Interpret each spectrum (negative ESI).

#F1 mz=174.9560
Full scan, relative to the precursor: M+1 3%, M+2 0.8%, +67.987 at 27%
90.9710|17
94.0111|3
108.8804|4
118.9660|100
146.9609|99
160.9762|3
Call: Probably not a sample metabolite as such: calcium adduct ion, CaC3H3O6-. (p = 0.89). Retention 7.6 min. CE 35.

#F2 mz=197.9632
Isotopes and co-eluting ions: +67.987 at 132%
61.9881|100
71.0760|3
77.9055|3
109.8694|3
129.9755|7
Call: Probably not a sample metabolite as such: salt cluster ion, C2H2NO7Na2-. A better scan would help confirm this. (p = 0.95). Retention 7.6 min. CE 35.

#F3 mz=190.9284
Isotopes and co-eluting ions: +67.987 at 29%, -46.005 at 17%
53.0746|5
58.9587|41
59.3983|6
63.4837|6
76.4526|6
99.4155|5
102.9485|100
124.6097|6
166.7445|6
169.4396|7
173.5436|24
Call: Likely inorganic or metal-containing ion. A better scan would help confirm this. (p = 0.78). Retention 7.6 min. CE 35.

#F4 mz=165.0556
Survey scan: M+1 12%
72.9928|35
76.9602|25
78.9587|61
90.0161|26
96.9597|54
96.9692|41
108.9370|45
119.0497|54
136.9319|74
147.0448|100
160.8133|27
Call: Ion formula C9H9O3-; adduct and structure open. A better scan would help confirm this. Some main peaks are unassigned, so the spectrum may be mixed. Retention 7.6 min. CE 35.

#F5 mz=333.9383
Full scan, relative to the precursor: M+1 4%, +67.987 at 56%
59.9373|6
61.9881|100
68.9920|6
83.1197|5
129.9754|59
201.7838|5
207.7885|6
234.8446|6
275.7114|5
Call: Probably not a sample metabolite as such: salt cluster ion, C4NO7F6Na2-. A better scan would help confirm this. (p = 0.95). Retention 7.7 min. CE 35.

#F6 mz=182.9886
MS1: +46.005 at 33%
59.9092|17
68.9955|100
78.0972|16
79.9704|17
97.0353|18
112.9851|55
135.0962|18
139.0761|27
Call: Ion formula C3HF6O2-; adduct and structure open. A better scan would help confirm this. (p = 0.93). Retention 7.7 min. CE 35.
Assigned peaks: 112.9851: C2F3O2- | 68.9955: CF3-

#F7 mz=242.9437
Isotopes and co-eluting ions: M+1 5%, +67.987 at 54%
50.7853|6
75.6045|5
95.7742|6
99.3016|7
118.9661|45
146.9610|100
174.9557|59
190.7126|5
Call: Likely inorganic or metal-containing ion. A better scan would help confirm this. (p = 0.78). Retention 7.6 min. CE 35.

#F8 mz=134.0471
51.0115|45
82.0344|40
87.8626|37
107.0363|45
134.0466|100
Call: Tentative composition C5H4N5-. (p = 0.52). Retention 7.7 min. CE 35.
Assigned peaks: 134.0466: C5H4N5- (precursor) | 107.0363: C4H3N4- | 51.0115: C3HN-•
Possible structures for C5H5N5 [M-H]- (probability): Adenine, Nc1nc[nH]c2ncnc1-2 (40%) | something else (60%)

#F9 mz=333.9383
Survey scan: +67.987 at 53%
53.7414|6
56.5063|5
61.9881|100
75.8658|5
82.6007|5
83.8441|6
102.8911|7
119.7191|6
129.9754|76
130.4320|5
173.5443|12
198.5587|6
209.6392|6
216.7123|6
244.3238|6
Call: Probably not a sample metabolite as such: salt cluster ion, C4H4NO11Na4-. (p = 0.96). Retention 7.6 min. CE 35.

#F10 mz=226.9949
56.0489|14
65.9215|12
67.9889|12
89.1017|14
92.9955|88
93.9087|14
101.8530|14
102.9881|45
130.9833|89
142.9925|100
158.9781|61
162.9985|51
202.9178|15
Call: Tentative composition C5H2F7O2-. This spectrum alone may not be enough to confirm it. Some main peaks are unassigned, so the spectrum may be mixed. The spectrum may be mixed. Retention 7.6 min. CE 35.

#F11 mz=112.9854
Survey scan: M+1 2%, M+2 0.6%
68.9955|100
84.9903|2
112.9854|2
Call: [M-H]- of C2HF3O2, probably Trifluoroacetic acid, O=C(O)C(F)(F)F. Class: Carboxylic acids and derivatives. (p = 0.81). Retention 7.6 min. CE 35.
Assigned peaks: 112.9854: C2F3O2- (precursor) | 68.9955: CF3-
Possible structures for C2HF3O2 [M-H]- (probability): Trifluoroacetic acid, O=C(O)C(F)(F)F (81%) | something else (19%)

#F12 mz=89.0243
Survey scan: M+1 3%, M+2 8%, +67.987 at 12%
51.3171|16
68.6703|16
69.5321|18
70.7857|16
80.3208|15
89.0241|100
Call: Tentative composition C3H5O3-. Possibly formed in the source. Retention 7.6 min. CE 35.

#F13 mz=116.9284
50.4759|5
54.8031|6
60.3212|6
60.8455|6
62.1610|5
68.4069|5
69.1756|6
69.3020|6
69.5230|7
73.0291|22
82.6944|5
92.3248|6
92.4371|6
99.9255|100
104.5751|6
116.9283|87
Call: Likely inorganic or metal-containing ion. A better scan would help confirm this. (p = 0.78). Retention 7.6 min. CE 35.

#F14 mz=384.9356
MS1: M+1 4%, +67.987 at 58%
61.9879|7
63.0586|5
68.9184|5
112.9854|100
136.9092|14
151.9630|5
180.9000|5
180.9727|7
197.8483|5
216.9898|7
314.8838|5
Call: Probably not a sample metabolite as such: salt cluster ion, C6O6F9Na2-. (p = 0.94). Retention 7.7 min. CE 35.

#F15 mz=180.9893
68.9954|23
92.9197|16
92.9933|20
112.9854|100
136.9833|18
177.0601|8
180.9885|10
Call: Likely inorganic or metal-containing ion. (p = 0.80) The spectrum may be mixed. Retention 7.7 min. CE 35.

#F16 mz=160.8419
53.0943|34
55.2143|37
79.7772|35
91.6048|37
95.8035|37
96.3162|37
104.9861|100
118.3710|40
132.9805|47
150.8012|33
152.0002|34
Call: Likely inorganic or metal-containing ion. A better scan would help confirm this. (p = 0.78). Retention 7.6 min. CE 35.

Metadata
Organism or sample type: Vibrio cholerae
Instrument: Thermo Fusion Orbitrap
Strain: N16961 background
Material: bacterial cells
Method: rp neg
Run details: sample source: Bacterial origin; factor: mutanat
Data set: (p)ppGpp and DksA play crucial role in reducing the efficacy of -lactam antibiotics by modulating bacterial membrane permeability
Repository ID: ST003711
